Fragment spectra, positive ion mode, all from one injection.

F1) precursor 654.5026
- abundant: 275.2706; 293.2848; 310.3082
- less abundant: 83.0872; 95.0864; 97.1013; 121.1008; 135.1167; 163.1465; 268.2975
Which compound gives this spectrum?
Fragments with one fitting formula: 97.1013 C7H13+, 95.0864 C7H11+, 83.0872 C6H11+. Elutes at 9.4 min.

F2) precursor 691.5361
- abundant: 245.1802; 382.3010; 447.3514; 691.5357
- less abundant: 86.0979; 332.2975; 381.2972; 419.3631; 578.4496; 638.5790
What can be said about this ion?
Fragments with one fitting formula: 86.0979 C5H12N+. Elutes at 9.4 min.

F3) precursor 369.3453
- abundant: 57.0721; 60.0821 [C3H10N+]; 83.0866 [C6H11+]; 97.1003 [C7H13+]; 109.1051; 149.1335 [C11H17+]; 275.2744 [C20H35+]; 310.3160; 311.3048 [C19H39N2O+]; 311.3212
What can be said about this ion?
Best ion formula, uncertain: C22H45N2O2+. Confidence 0.57. Elutes at 9.4 min.

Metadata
Mass spectrometer: TripleTOF 5600
This injection: method: positive mode, TripleTOF 5600; run type: pooled QC
Title: Nitrogen deposition soil samples
Tags: untargeted soil metabolomics
